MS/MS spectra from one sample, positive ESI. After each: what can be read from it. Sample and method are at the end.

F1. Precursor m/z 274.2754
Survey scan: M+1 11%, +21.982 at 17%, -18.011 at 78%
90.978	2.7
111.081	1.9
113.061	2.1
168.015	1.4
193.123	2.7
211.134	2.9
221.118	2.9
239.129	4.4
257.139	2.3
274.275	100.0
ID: Best ion formula, uncertain: C16H36NO2+. RT 775 s. Energy setting: 25.

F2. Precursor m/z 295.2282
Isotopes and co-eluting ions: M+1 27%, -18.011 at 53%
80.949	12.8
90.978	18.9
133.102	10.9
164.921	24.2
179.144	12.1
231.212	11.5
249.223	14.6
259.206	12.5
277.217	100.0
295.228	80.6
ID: Composition C18H31O3+; not identified further. RT 778 s. Energy setting: 25.

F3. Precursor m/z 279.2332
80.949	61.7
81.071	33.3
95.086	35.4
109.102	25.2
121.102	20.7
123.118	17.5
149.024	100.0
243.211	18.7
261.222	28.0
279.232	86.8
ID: Composition C18H31O2+; not identified further. The spectrum may be mixed. RT 770 s. Energy setting: 25.

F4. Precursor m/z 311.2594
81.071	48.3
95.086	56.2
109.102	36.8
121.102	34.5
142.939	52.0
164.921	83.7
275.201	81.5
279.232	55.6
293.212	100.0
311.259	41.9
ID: Composition C19H35O3+; not identified further. Possibly formed in the source. The spectrum may be mixed. RT 775 s. Energy setting: 25.
Peak assignments: m/z 81.071 C6H9+; m/z 95.086 C7H11+; m/z 109.102 C8H13+; m/z 121.102 C9H13+; m/z 311.259 C19H35O3+ (precursor)

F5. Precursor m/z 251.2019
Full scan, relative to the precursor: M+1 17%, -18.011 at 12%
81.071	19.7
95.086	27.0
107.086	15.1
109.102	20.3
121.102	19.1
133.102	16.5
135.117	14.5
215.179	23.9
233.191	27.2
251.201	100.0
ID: Composition C16H27O2+; not identified further. RT 778 s. Energy setting: 25.
Peak assignments: m/z 81.071 C6H9+; m/z 95.086 C7H11+; m/z 107.086 C8H11+; m/z 109.102 C8H13+; m/z 121.102 C9H13+; m/z 133.102 C10H13+; m/z 135.117 C10H15+; m/z 251.201 C16H27O2+ (precursor)

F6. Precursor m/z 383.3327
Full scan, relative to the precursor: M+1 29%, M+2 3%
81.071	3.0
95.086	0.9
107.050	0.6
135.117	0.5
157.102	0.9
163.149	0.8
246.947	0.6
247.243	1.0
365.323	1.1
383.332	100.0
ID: [M+H]+ of C27H42O; best candidate, uncertain: 3,5-cholestadien-7-one, CC(C)CCCC(C)C1CCC2C3C(=O)C=C4C=CCCC4(C)C3CCC12C. Class: Steroids and steroid derivatives. RT 769 s. Energy setting: 25.
Peak assignments: m/z 81.071 C6H9+; m/z 95.086 C7H11+; m/z 107.050 C7H7O+; m/z 135.117 C10H15+; m/z 157.102 C12H13+; m/z 163.149 C12H19+; m/z 365.323 C27H41+ loss of H2O; m/z 383.332 C27H43O+ (precursor)
Possible structures (probability): 3,5-cholestadien-7-one, CC(C)CCCC(C)C1CCC2C3C(=O)C=C4C=CCCC4(C)C3CCC12C as [M+H]+ (0.51); CC(C)CCCC(C)C1CCC2C3=CC=C4CC(=O)CCC4(C)C3CCC21C as [M+H]+ (0.13); 7-Oxocholesterol, CC(C)CCCC(C)C1CCC2C3C(=O)C=C4CC(O)CCC4(C)C3CCC12C as [M+H-H2O]+ (0.04); CC(C)CCCC(C)C1CCC2C3C(C=O)=C4C=CCCC4(C)C3CCC12C as [M+H]+ (0.04); something else (0.28)

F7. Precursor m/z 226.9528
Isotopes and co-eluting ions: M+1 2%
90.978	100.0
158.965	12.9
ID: Likely salt cluster ion: C3HO4F3Na3+. RT 769 s. Energy setting: 25.

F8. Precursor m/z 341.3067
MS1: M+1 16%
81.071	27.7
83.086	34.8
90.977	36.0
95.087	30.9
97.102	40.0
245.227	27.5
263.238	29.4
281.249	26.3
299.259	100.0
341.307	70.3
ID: Likely formula C21H40O3 ([M+H]+, ion C21H41O3+). RT 778 s. Energy setting: 25.
Peak assignments: m/z 81.071 C6H9+; m/z 83.086 C6H11+; m/z 95.087 C7H11+; m/z 97.102 C7H13+; m/z 263.238 C18H31O+ loss of C3H10O2; m/z 281.249 C18H33O2+ loss of C3H8O; m/z 341.307 C21H41O3+ (precursor)

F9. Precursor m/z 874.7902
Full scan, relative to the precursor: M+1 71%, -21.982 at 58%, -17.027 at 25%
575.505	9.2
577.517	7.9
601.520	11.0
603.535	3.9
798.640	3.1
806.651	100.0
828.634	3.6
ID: Best ion formula, uncertain: C55H104NO6+. Much of the strong signal is not assigned to this ion. RT 771 s. Energy setting: 25.

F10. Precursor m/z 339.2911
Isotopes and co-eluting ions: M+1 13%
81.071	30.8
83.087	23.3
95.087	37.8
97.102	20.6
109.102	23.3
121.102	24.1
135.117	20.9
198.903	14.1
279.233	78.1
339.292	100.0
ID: Composition C21H39O3+; not identified further. Possibly formed in the source. RT 780 s. Energy setting: 25.
Peak assignments: m/z 81.071 C6H9+; m/z 83.087 C6H11+; m/z 95.087 C7H11+; m/z 97.102 C7H13+; m/z 109.102 C8H13+; m/z 121.102 C9H13+; m/z 135.117 C10H15+; m/z 339.292 C21H39O3+ (precursor)

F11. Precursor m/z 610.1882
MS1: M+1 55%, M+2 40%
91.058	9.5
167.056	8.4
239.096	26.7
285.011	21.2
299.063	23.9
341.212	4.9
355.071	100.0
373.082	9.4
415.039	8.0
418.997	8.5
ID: Likely siloxane background ion. RT 780 s. Energy setting: 25.

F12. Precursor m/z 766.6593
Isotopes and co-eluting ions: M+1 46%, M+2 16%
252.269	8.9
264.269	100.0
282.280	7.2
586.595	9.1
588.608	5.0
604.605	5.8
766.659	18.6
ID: Composition C46H88NO7+; not identified further. RT 772 s. Energy setting: 25.

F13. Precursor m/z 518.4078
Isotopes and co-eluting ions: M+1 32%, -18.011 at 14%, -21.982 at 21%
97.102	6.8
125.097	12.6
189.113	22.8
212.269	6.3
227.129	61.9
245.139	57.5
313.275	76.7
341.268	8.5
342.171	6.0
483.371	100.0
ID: Best ion formula, uncertain: C28H56NO7+. RT 774 s. Energy setting: 25.
Peak assignments: m/z 97.102 C7H13+; m/z 125.097 C8H13O+; m/z 189.113 C9H17O4+; m/z 227.129 C12H19O4+; m/z 313.275 C19H37O3+; m/z 483.371 C28H51O6+ loss of H2O + NH3

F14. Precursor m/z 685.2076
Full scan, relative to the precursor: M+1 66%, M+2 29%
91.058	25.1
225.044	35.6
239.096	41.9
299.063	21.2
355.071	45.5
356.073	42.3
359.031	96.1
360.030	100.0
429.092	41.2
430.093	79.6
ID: Likely siloxane background ion. RT 775 s. Energy setting: 25.

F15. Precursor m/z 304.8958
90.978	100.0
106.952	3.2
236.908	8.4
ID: Likely inorganic or metal-containing ion. This scan alone may not settle the call. RT 773 s. Energy setting: 25.

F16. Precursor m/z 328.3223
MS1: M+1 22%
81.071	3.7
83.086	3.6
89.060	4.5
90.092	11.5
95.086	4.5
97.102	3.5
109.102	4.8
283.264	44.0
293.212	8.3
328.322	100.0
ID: Composition C20H42NO2+; not identified further. RT 777 s. Energy setting: 25.

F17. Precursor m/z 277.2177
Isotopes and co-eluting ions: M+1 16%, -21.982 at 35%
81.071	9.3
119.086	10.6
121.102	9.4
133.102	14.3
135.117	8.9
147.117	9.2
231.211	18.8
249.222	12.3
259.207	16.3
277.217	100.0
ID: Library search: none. No confident formula. Neutral losses: H2O to 259.207. Small ions: 147.117 C11H15+, 135.117 C10H15+, 133.102 C10H13+, 121.102 C9H13+, 119.086 C9H11+, 81.071 C6H9+. RT 781 s. Energy setting: 25.

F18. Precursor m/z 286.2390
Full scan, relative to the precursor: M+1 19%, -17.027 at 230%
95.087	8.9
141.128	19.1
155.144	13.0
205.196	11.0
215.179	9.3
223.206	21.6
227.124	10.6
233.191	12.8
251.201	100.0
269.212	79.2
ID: Likely formula C16H28O3 ([M+NH4]+, ion C16H32NO3+). RT 774 s. Energy setting: 25.
Peak assignments: m/z 95.087 C7H11+; m/z 141.128 C9H17O+; m/z 155.144 C10H19O+; m/z 205.196 C15H25+ loss of CH7NO3; m/z 233.191 C16H25O+ loss of 2 H2O + NH3; m/z 269.212 C16H29O3+ loss of NH3

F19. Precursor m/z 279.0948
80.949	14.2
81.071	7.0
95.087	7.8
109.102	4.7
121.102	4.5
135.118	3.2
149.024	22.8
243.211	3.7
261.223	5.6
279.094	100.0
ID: Best ion formula, uncertain: C18H16OP+. This scan alone may not settle the call. The spectrum may be mixed. RT 780 s. Energy setting: 25.

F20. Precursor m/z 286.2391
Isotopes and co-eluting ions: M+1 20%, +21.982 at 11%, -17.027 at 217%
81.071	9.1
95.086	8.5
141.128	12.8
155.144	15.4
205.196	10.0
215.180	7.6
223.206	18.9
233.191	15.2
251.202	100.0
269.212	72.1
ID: Likely formula C16H28O3 ([M+NH4]+, ion C16H32NO3+). RT 781 s. Energy setting: 25.

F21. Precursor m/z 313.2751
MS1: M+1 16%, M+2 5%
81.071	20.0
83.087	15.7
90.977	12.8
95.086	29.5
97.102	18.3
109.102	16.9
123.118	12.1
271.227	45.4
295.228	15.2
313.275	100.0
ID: Composition C19H37O3+; not identified further. Possibly formed in the source. RT 775 s. Energy setting: 25.
Peak assignments: m/z 81.071 C6H9+; m/z 83.087 C6H11+; m/z 95.086 C7H11+; m/z 97.102 C7H13+; m/z 109.102 C8H13+; m/z 123.118 C9H15+; m/z 313.275 C19H37O3+ (precursor)

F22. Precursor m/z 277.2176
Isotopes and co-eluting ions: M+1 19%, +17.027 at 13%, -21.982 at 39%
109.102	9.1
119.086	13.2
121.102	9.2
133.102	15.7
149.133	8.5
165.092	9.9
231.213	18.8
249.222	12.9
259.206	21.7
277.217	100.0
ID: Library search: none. No confident formula. Neutral losses: CH2O2 to 231.213. Small ions: 133.102 C10H13+, 121.102 C9H13+, 119.086 C9H11+, 109.102 C8H13+. RT 774 s. Energy setting: 25.

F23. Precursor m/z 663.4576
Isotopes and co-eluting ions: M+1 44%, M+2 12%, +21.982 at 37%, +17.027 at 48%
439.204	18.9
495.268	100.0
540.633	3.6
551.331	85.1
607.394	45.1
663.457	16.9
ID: [M+H]+ of C42H63O4P; best candidate, uncertain: Tris(2,4-di-tert-butylphenyl)phosphate, CC(C)(C)c1ccc(OP(=O)(Oc2ccc(C(C)(C)C)cc2C(C)(C)C)Oc2ccc(C(C)(C)C)cc2C(C)(C)C)c(C(C)(C)C)c1. RT 777 s. Energy setting: 25.

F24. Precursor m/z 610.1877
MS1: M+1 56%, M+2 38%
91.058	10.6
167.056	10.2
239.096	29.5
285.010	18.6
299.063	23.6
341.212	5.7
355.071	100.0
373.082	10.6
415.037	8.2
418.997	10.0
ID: Likely siloxane background ion. RT 773 s. Energy setting: 25.

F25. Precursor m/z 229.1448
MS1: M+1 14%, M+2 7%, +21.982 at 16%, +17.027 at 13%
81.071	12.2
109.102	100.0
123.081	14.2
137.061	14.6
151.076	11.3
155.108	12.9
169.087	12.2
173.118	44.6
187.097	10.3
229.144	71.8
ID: Likely formula C12H20O4 ([M+H]+, ion C12H21O4+). RT 780 s. Energy setting: 25.
Peak assignments: m/z 81.071 C6H9+; m/z 109.102 C8H13+; m/z 123.081 C8H11O+; m/z 151.076 C9H11O2+ loss of C3H10O2; m/z 155.108 C9H15O2+ loss of C3H6O2; m/z 169.087 C9H13O3+ loss of C3H8O; m/z 173.118 C9H17O3+ loss of C3H4O; m/z 187.097 C9H15O4+ loss of C3H6; m/z 229.144 C12H21O4+ (precursor)

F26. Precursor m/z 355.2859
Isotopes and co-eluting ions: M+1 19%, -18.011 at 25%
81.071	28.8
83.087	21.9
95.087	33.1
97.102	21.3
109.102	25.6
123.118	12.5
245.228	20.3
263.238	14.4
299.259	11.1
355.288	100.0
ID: Composition C21H39O4+; not identified further. This scan alone may not settle the call. RT 771 s. Energy setting: 25.
Peak assignments: m/z 81.071 C6H9+; m/z 83.087 C6H11+; m/z 95.087 C7H11+; m/z 97.102 C7H13+; m/z 109.102 C8H13+; m/z 123.118 C9H15+; m/z 245.228 C18H29+; m/z 263.238 C18H31O+ loss of C3H8O3; m/z 355.288 C21H39O4+ (precursor)

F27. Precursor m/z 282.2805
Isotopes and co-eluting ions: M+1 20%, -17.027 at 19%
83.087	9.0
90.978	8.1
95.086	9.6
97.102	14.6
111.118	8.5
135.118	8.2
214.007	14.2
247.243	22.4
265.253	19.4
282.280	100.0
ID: Composition C18H36NO+; not identified further. Class: Fatty Acyls. RT 778 s. Energy setting: 25.
Peak assignments: m/z 83.087 C6H11+; m/z 95.086 C7H11+; m/z 97.102 C7H13+; m/z 111.118 C8H15+; m/z 135.118 C10H15+; m/z 247.243 C18H31+ loss of H2O + NH3; m/z 282.280 C18H36NO+ (precursor)

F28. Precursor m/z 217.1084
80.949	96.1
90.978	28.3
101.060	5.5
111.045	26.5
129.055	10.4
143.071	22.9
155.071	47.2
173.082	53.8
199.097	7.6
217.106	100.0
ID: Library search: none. No confident formula. Small ions: 111.045 C6H7O2+, 101.060 C5H9O2+. The spectrum may be mixed. RT 769 s. Energy setting: 25.

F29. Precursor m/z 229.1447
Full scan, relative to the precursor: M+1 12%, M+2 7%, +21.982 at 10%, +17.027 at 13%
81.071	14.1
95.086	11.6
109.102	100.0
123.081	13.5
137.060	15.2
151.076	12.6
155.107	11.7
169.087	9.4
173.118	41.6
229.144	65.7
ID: Likely formula C12H20O4 ([M+H]+, ion C12H21O4+). RT 771 s. Energy setting: 25.
Peak assignments: m/z 81.071 C6H9+; m/z 95.086 C7H11+; m/z 109.102 C8H13+; m/z 123.081 C8H11O+; m/z 151.076 C9H11O2+ loss of C3H10O2; m/z 155.107 C9H15O2+ loss of C3H6O2; m/z 169.087 C9H13O3+ loss of C3H8O; m/z 173.118 C9H17O3+ loss of C3H4O; m/z 229.144 C12H21O4+ (precursor)

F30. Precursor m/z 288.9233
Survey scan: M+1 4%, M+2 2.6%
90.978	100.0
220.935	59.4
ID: Likely inorganic or metal-containing ion. RT 775 s. Energy setting: 25.

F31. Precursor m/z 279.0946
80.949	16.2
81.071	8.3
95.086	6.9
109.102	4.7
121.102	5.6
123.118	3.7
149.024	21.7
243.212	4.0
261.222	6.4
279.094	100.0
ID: Best ion formula, uncertain: C18H16OP+. This scan alone may not settle the call. The spectrum may be mixed. RT 773 s. Energy setting: 25.

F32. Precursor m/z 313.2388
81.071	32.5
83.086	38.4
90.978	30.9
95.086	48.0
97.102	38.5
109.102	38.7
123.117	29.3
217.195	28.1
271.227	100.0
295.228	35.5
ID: Composition C18H33O4+; not identified further. The spectrum may be mixed. RT 776 s. Energy setting: 25.
Peak assignments: m/z 81.071 C6H9+; m/z 83.086 C6H11+; m/z 95.086 C7H11+; m/z 97.102 C7H13+; m/z 109.102 C8H13+; m/z 123.117 C9H15+

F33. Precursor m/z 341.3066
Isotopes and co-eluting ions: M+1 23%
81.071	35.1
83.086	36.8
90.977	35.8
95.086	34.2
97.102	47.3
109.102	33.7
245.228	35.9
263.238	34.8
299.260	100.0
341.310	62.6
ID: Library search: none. Ranked ion formulas (unconfirmed): C21H41O3+ (score 0.76, explains 65%). If C21H41O3+: peaks explained: 299.260 C18H35O3+, 245.228 C18H29+, 109.102 C8H13+, 97.102 C7H13+, 95.086 C7H11+, 83.086 C6H11+, 81.071 C6H9+. Neutral losses: C3H6 to 299.260. RT 771 s. Energy setting: 25.

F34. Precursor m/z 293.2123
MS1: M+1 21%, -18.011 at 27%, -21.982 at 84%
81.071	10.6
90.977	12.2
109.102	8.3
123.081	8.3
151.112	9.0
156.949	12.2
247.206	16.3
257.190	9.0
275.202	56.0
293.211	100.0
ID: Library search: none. No confident formula. Neutral losses: H2O to 275.202, CH2O2 to 247.206. Small ions: 109.102 C8H13+, 81.071 C6H9+. RT 774 s. Energy setting: 25.

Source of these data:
Organism or sample type: Mus musculus
Acquired on: Thermo Q Exactive Plus Orbitrap
Study design: Hepatic lipidomics in mice tests how overexpressed LBP (LBP knock-in) changes liver lipid composition on normal or 16-week high-fat diet. A second set compares wild-type mice after 24 h fasting with and without 3 h N-acetylcysteine treatment.
Run details: genotype: wild type; material: liver; time: 16 weeks; method: positive mode, reversed phase C18; treatment: high-fat diet
Data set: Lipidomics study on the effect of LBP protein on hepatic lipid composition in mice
